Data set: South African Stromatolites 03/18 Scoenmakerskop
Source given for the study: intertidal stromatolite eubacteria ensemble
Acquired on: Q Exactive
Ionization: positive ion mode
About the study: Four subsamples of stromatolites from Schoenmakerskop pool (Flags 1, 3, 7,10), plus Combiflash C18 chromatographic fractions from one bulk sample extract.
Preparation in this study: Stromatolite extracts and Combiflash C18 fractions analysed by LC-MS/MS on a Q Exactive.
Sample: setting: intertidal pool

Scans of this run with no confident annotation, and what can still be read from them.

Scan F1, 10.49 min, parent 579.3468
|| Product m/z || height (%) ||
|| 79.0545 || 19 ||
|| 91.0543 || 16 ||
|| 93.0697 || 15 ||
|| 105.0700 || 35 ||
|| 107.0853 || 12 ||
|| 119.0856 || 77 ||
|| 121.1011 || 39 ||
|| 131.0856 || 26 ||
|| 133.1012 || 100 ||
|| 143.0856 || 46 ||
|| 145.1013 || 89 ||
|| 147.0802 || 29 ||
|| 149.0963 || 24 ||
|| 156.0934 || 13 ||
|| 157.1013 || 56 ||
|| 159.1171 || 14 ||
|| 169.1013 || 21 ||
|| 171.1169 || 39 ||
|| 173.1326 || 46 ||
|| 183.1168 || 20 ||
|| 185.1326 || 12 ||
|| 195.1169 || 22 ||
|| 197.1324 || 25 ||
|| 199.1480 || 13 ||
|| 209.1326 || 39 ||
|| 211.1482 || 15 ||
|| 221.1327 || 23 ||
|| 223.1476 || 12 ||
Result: Ranked ion formulas (unconfirmed): C39H47O4+ (100% of fragment height). If C39H47O4+: main product ions: 223.1476 C17H19+, 221.1327 C17H17+, 211.1482 C16H19+, 209.1326 C16H17+, 199.1480 C15H19+, 197.1324 C15H17+, 195.1169 C15H15+, 185.1326 C14H17+, 183.1168 C14H15+, 173.1326 C13H17+, 171.1169 C13H15+, 169.1013 C13H13+, 159.1171 C12H15+, 157.1013 C12H13+, 149.0963 C10H13O+, 147.0802 C10H11O+, 145.1013 C11H13+, 143.0856 C11H11+, 133.1012 C10H13+, 131.0856 C10H11+, 119.0856 C9H11+, 107.0853 C8H11+, 105.0700 C8H9+, 93.0697 C7H9+, 91.0543 C7H7+, 79.0545 C6H7+. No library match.

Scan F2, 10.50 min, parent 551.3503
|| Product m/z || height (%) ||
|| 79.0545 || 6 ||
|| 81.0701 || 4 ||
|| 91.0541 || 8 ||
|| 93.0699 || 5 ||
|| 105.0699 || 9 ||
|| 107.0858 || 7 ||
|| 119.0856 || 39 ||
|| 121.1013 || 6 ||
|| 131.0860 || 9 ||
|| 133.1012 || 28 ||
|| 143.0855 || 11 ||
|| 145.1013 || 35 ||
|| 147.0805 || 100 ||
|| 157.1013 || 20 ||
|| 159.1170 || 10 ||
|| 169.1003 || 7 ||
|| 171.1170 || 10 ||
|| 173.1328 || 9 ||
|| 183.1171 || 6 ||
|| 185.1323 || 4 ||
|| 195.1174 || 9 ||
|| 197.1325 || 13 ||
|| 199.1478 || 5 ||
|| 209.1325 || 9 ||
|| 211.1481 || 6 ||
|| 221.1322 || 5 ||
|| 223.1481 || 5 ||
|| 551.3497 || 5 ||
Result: Ranked ion formulas (unconfirmed): C31H52O6P+ (97% of fragment height). Top candidate: [M+H]+ of C31H51O6P. If C31H52O6P+: peaks explained: 223.1481 C17H19+, 221.1322 C17H17+, 211.1481 C16H19+, 209.1325 C16H17+, 199.1478 C15H19+, 197.1325 C15H17+, 195.1174 C15H15+, 185.1323 C14H17+, 183.1171 C14H15+, 173.1328 C13H17+, 171.1170 C13H15+, 159.1170 C12H15+, 157.1013 C12H13+, 147.0805 C10H11O+, 145.1013 C11H13+, 143.0855 C11H11+, 133.1012 C10H13+, 131.0860 C10H11+, 119.0856 C9H11+, 107.0858 C8H11+, 105.0699 C8H9+, 93.0699 C7H9+, 91.0541 C7H7+, 81.0701 C6H9+, 79.0545 C6H7+. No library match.

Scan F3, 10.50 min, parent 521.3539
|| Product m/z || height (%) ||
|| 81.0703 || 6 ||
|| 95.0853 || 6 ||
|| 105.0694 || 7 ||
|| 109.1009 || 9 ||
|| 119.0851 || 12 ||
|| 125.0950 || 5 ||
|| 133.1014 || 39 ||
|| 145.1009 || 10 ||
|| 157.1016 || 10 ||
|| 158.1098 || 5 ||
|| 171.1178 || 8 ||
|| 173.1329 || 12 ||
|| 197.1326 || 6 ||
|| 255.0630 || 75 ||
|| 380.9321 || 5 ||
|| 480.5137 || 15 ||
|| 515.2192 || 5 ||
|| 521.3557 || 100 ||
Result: By mass alone: 173.1329 C13H17+, 171.1178 C13H15+, 157.1016 C12H13+, 145.1009 C11H13+, 133.1014 C10H13+, 119.0851 C9H11+, 109.1009 C8H13+, 105.0694 C8H9+, 95.0853 C7H11+, 81.0703 C6H9+. No confident formula. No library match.

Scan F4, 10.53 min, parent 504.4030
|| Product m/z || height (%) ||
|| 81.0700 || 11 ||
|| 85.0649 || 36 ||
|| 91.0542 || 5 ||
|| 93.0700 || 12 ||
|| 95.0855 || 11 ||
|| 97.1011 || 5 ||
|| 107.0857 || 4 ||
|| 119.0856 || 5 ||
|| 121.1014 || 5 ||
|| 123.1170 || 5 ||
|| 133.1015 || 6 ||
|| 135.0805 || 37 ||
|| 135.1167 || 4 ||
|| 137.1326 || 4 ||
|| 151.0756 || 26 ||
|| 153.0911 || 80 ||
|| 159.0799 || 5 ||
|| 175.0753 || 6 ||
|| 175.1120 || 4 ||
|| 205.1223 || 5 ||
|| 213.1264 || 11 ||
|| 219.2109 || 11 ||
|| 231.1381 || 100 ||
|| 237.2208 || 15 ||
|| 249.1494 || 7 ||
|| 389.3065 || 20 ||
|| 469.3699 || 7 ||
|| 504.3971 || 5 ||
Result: Ion C31H54NO4+, likely [M+NH4]+ of C31H50O4; structure open. Confidence 0.88.
Assigned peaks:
- 81.0700 = C6H9+
- 85.0649 = C5H9O+
- 91.0542 = C7H7+
- 93.0700 = C7H9+
- 95.0855 = C7H11+
- 97.1011 = C7H13+
- 107.0857 = C8H11+
- 119.0856 = C9H11+
- 123.1170 = C9H15+
- 133.1015 = C10H13+
- 135.0805 = C9H11O+
- 135.1167 = C10H15+
- 137.1326 = C10H17+
- 151.0756 = C9H11O2+
- 153.0911 = C9H13O2+
- 159.0799 = C11H11O+
- 175.0753 = C11H11O2+
- 175.1120 = C12H15O+
- 205.1223 = C13H17O2+
- 219.2109 = C16H27+
- 231.1381 = C15H19O2+
- 237.2208 = C16H29O+
- 249.1494 = C15H21O3+
- 389.3065 = C25H41O3+ (C6H13NO lost)
- 469.3699 = C31H49O3+ (H2O + NH3 lost)

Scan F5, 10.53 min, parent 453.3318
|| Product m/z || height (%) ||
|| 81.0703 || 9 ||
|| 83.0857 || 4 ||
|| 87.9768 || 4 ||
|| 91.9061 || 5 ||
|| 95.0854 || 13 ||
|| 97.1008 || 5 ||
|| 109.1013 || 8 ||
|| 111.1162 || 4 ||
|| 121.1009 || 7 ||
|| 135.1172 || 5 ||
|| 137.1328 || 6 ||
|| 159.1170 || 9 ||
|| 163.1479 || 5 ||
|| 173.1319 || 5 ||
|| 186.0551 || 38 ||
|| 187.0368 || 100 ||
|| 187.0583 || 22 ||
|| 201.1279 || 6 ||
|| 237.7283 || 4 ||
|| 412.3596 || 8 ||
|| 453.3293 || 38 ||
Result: By mass alone: 163.1479 C12H19+, 159.1170 C12H15+, 137.1328 C10H17+, 135.1172 C10H15+, 109.1013 C8H13+, 97.1008 C7H13+, 95.0854 C7H11+, 81.0703 C6H9+. No confident formula. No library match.

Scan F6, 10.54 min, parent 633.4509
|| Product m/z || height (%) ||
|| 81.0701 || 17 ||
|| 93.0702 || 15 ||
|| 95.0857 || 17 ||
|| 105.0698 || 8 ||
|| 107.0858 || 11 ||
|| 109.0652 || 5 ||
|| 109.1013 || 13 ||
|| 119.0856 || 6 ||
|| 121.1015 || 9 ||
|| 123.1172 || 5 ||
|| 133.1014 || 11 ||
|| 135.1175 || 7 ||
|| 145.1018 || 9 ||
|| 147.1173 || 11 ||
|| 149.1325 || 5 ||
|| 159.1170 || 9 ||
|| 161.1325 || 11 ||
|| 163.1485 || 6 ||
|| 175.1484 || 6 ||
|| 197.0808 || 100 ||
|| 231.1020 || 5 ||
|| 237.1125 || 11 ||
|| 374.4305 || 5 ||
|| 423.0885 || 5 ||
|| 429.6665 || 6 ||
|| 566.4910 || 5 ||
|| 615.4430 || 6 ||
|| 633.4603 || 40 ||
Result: Ranked ion formulas (unconfirmed): C41H61O5+ (96% of fragment height). Top candidate: [M+H]+ of C41H60O5. If C41H61O5+: peaks explained: 615.4430 C41H59O4+, 237.1125 C13H17O4+, 231.1020 C14H15O3+, 197.0808 C10H13O4+, 175.1484 C13H19+, 163.1485 C12H19+, 161.1325 C12H17+, 159.1170 C12H15+, 149.1325 C11H17+, 147.1173 C11H15+, 145.1018 C11H13+, 135.1175 C10H15+, 133.1014 C10H13+, 123.1172 C9H15+, 119.0856 C9H11+, 109.1013 C8H13+, 109.0652 C7H9O+, 107.0858 C8H11+, 105.0698 C8H9+, 95.0857 C7H11+, 93.0702 C7H9+, 81.0701 C6H9+. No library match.

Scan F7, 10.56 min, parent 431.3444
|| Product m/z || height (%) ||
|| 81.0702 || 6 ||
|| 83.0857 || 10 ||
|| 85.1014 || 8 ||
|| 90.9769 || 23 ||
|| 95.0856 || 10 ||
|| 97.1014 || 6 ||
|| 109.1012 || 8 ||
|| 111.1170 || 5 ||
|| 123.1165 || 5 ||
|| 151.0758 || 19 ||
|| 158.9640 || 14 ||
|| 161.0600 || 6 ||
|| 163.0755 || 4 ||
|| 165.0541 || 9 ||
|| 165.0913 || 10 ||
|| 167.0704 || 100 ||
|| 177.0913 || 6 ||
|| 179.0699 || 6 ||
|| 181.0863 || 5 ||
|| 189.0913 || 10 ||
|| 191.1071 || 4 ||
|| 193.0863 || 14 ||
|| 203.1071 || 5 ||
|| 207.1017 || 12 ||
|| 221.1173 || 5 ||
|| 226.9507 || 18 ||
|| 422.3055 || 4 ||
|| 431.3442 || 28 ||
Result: By mass alone: 111.1170 C8H15+, 109.1012 C8H13+, 97.1014 C7H13+, 95.0856 C7H11+, 85.1014 C6H13+, 83.0857 C6H11+, 81.0702 C6H9+. No confident formula. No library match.

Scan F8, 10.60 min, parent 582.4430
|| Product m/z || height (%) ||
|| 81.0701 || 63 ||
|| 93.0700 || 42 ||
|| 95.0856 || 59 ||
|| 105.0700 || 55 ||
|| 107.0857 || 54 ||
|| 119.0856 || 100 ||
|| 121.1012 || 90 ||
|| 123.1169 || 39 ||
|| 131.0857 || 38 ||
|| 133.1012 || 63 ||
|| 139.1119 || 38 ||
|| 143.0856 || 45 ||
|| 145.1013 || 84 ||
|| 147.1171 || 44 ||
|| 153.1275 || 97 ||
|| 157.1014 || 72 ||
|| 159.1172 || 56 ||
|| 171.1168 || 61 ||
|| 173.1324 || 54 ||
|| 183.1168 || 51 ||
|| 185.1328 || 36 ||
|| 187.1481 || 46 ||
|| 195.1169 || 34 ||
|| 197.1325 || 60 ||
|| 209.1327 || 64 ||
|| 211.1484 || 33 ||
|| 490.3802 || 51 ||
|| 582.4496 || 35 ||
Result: By mass alone: 173.1324 C13H17+, 171.1168 C13H15+, 159.1172 C12H15+, 157.1014 C12H13+, 153.1275 C10H17O+, 147.1171 C11H15+, 145.1013 C11H13+, 143.0856 C11H11+, 139.1119 C9H15O+, 133.1012 C10H13+, 131.0857 C10H11+, 123.1169 C9H15+, 119.0856 C9H11+, 107.0857 C8H11+, 105.0700 C8H9+, 95.0856 C7H11+, 93.0700 C7H9+, 81.0701 C6H9+. Ranked ion formulas (unconfirmed): C39H56N3O+ (100% of fragment height). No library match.

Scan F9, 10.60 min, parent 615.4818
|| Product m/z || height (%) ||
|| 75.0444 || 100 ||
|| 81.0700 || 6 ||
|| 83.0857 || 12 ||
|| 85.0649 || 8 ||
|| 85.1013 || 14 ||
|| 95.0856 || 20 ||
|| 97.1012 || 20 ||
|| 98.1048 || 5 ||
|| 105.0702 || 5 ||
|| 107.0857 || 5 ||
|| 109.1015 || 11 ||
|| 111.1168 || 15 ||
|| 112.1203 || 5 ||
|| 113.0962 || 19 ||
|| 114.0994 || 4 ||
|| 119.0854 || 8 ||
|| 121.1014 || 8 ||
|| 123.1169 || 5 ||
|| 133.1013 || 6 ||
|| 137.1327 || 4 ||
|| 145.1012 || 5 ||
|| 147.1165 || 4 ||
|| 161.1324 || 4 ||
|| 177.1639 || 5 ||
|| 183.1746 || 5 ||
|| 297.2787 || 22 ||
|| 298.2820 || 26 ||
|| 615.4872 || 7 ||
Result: By mass alone: 145.1012 C11H13+, 133.1013 C10H13+, 123.1169 C9H15+, 119.0854 C9H11+, 113.0962 C7H13O+, 111.1168 C8H15+, 109.1015 C8H13+, 107.0857 C8H11+, 105.0702 C8H9+, 97.1012 C7H13+, 95.0856 C7H11+, 85.1013 C6H13+, 85.0649 C5H9O+, 83.0857 C6H11+, 81.0700 C6H9+, 75.0444 C3H7O2+. Ranked ion formulas (unconfirmed): C35H67O8+ (90% of fragment height). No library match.

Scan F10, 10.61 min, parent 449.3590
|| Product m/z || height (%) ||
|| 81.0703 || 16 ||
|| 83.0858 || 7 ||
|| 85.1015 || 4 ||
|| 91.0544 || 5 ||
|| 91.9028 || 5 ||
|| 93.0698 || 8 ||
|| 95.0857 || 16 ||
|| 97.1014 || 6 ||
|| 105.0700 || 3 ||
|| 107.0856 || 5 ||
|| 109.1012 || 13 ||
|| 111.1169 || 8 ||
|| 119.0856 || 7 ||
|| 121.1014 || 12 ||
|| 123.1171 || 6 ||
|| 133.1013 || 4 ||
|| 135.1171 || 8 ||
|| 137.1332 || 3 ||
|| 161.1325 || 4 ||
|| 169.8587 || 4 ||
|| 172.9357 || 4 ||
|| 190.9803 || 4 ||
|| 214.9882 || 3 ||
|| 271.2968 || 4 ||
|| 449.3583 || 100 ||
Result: By mass alone: 161.1325 C12H17+, 137.1332 C10H17+, 135.1171 C10H15+, 133.1013 C10H13+, 123.1171 C9H15+, 119.0856 C9H11+, 111.1169 C8H15+, 109.1012 C8H13+, 107.0856 C8H11+, 105.0700 C8H9+, 97.1014 C7H13+, 95.0857 C7H11+, 93.0698 C7H9+, 91.0544 C7H7+, 85.1015 C6H13+, 83.0858 C6H11+, 81.0703 C6H9+. Commonly read as 91.0544 (benzyl or tropylium), though other structures fit. Ranked ion formulas (unconfirmed): C23H49N2O6+ (84% of fragment height). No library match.

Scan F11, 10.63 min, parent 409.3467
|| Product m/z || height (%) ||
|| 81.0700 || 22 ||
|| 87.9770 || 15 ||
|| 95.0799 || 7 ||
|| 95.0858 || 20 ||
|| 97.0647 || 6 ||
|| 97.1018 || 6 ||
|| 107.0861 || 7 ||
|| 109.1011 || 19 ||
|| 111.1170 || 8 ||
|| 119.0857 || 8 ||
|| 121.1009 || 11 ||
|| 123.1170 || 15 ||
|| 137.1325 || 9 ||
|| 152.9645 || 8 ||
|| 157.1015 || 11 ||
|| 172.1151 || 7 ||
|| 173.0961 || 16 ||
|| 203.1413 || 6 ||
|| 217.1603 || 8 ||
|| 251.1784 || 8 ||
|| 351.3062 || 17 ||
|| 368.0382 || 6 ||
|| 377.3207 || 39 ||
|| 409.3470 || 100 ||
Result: Tentative composition C29H45O+. Confidence 0.79.
Assigned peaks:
- 81.0700 = C6H9+
- 95.0858 = C7H11+
- 97.0647 = C6H9O+
- 97.1018 = C7H13+
- 107.0861 = C8H11+
- 109.1011 = C8H13+
- 111.1170 = C8H15+
- 119.0857 = C9H11+
- 123.1170 = C9H15+
- 137.1325 = C10H17+
- 157.1015 = C12H13+
- 173.0961 = C12H13O+
- 351.3062 = C26H39+ (C3H6O lost)
- 377.3207 = C28H41+ (CH4O lost)
- 409.3470 = precursor

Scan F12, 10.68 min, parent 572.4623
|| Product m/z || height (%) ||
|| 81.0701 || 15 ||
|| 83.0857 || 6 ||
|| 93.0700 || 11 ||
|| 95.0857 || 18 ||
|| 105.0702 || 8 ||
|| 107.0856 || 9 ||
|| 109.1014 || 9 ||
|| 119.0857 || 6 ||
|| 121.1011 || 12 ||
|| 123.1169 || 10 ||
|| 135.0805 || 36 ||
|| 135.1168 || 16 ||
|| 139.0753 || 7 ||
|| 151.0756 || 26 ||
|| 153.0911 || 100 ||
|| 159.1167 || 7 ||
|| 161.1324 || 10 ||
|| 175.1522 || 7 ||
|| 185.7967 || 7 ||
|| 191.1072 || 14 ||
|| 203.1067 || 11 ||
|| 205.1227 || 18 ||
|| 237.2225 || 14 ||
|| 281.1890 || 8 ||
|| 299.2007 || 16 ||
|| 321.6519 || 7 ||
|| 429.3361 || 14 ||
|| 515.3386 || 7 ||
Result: By mass alone: 161.1324 C12H17+, 159.1167 C12H15+, 135.1168 C10H15+, 135.0805 C9H11O+, 123.1169 C9H15+, 119.0857 C9H11+, 109.1014 C8H13+, 107.0856 C8H11+, 105.0702 C8H9+, 95.0857 C7H11+, 93.0700 C7H9+, 83.0857 C6H11+, 81.0701 C6H9+. No confident formula. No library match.

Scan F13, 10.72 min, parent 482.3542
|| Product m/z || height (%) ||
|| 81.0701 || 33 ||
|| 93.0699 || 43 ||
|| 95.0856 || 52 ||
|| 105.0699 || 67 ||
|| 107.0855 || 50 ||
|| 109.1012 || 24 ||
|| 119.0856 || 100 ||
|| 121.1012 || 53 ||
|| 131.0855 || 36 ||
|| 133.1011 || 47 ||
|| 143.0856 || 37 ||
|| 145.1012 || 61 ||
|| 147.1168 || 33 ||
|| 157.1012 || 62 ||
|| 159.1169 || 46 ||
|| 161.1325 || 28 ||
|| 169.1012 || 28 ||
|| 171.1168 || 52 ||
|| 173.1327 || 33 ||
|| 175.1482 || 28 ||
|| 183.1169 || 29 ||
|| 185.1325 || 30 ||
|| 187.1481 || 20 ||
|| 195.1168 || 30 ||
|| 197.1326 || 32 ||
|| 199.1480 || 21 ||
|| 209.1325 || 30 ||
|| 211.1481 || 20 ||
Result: By mass alone: 173.1327 C13H17+, 171.1168 C13H15+, 169.1012 C13H13+, 161.1325 C12H17+, 159.1169 C12H15+, 157.1012 C12H13+, 147.1168 C11H15+, 145.1012 C11H13+, 143.0856 C11H11+, 133.1011 C10H13+, 131.0855 C10H11+, 119.0856 C9H11+, 109.1012 C8H13+, 107.0855 C8H11+, 105.0699 C8H9+, 95.0856 C7H11+, 93.0699 C7H9+, 81.0701 C6H9+. Ranked ion formulas (unconfirmed): C33H44N3+ (100% of fragment height). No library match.

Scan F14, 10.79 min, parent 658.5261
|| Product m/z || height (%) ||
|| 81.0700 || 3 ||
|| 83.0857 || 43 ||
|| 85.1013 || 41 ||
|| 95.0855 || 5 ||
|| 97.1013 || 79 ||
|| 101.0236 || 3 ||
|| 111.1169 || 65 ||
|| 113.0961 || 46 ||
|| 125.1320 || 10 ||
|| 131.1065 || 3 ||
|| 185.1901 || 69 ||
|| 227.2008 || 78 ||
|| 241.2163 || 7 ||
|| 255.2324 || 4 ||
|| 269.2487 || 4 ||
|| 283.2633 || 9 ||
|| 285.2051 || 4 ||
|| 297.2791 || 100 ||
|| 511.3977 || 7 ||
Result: Ion C37H72NO8+, likely [M+NH4]+ of C37H68O8; structure open. Confidence 0.70.
Assigned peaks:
- 83.0857 = C6H11+
- 85.1013 = C6H13+
- 95.0855 = C7H11+
- 97.1013 = C7H13+
- 111.1169 = C8H15+
- 113.0961 = C7H13O+
- 125.1320 = C9H17+
- 185.1901 = C12H25O+
- 227.2008 = C14H27O2+
- 241.2163 = C15H29O2+
- 255.2324 = C16H31O2+
- 269.2487 = C17H33O2+
- 283.2633 = C18H35O2+
- 297.2791 = C19H37O2+
- 511.3977 = C30H55O6+ (C7H17NO2 lost)

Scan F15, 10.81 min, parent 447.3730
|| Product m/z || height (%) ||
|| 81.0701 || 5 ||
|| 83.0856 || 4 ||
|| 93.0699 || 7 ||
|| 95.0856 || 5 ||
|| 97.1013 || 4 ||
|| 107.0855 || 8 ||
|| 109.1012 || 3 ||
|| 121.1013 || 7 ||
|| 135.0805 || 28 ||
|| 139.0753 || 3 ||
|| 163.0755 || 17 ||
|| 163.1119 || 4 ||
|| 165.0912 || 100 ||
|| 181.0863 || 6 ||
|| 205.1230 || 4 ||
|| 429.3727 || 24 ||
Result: By mass alone: 135.0805 C9H11O+, 107.0855 C8H11+, 95.0856 C7H11+, 93.0699 C7H9+, 81.0701 C6H9+. No confident formula. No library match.

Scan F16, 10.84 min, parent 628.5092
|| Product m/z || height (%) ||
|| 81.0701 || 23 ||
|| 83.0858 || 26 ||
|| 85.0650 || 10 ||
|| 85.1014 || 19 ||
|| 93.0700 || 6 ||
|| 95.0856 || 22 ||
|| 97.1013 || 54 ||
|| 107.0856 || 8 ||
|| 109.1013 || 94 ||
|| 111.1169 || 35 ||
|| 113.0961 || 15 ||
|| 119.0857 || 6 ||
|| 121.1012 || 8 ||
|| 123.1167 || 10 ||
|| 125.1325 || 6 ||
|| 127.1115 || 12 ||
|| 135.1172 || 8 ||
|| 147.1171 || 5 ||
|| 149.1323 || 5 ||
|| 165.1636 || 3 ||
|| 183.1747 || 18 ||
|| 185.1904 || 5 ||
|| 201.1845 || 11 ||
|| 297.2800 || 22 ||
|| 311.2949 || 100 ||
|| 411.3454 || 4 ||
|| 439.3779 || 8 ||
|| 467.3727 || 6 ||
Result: Ranked ion formulas (unconfirmed): C43H66NO2+ (97% of fragment height). If C43H66NO2+: fragment formulas: 311.2949 C20H39O2+, 297.2800 C19H37O2+, 201.1845 C12H25O2+, 185.1904 C12H25O+, 183.1747 C12H23O+, 149.1323 C11H17+, 147.1171 C11H15+, 135.1172 C10H15+, 127.1115 C8H15O+, 125.1325 C9H17+, 123.1167 C9H15+, 119.0857 C9H11+, 113.0961 C7H13O+, 111.1169 C8H15+, 109.1013 C8H13+, 107.0856 C8H11+, 97.1013 C7H13+, 95.0856 C7H11+, 93.0700 C7H9+, 85.1014 C6H13+, 85.0650 C5H9O+, 83.0858 C6H11+, 81.0701 C6H9+. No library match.

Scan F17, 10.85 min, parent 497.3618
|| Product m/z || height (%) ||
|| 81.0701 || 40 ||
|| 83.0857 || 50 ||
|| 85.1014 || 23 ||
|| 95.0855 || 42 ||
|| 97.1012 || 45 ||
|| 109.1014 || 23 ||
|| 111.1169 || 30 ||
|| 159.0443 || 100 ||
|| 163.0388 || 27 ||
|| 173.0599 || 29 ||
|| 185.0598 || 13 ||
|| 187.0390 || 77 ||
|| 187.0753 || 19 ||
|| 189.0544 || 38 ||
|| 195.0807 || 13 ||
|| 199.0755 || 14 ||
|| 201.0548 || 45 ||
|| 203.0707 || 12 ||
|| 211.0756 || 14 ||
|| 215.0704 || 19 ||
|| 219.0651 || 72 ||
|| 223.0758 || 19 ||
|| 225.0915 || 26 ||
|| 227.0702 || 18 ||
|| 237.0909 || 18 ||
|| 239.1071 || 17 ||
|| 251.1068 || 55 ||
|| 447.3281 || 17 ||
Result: Ranked ion formulas (unconfirmed): C32H49O4+ (100% of fragment height). If C32H49O4+: assigned ions: 447.3281 C31H43O2+, 251.1068 C17H15O2+, 239.1071 C16H15O2+, 237.0909 C16H13O2+, 227.0702 C14H11O3+, 225.0915 C15H13O2+, 223.0758 C15H11O2+, 219.0651 C12H11O4+, 215.0704 C13H11O3+, 211.0756 C14H11O2+, 203.0707 C12H11O3+, 201.0548 C12H9O3+, 199.0755 C13H11O2+, 195.0807 C14H11O+, 189.0544 C11H9O3+, 187.0753 C12H11O2+, 187.0390 C11H7O3+, 185.0598 C12H9O2+, 173.0599 C11H9O2+, 163.0388 C9H7O3+, 159.0443 C10H7O2+, 111.1169 C8H15+, 109.1014 C8H13+, 97.1012 C7H13+, 95.0855 C7H11+, 85.1014 C6H13+, 83.0857 C6H11+, 81.0701 C6H9+. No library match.

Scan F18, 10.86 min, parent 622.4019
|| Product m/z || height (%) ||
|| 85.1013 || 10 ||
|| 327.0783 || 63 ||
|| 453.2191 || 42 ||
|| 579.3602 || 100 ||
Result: By mass alone: 85.1013 C6H13+. Ranked ion formulas (unconfirmed): C40H52N3O3+ (87% of fragment height). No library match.

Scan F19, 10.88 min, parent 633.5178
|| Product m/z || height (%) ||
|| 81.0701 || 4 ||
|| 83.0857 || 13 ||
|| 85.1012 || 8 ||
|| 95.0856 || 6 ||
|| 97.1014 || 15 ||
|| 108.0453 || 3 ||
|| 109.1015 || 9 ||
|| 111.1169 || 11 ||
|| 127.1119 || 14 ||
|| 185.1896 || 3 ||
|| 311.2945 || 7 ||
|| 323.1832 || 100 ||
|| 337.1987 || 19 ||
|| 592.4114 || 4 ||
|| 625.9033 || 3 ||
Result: By mass alone: 127.1119 C8H15O+, 111.1169 C8H15+, 109.1015 C8H13+, 97.1014 C7H13+, 95.0856 C7H11+, 85.1012 C6H13+, 83.0857 C6H11+. No confident formula. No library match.
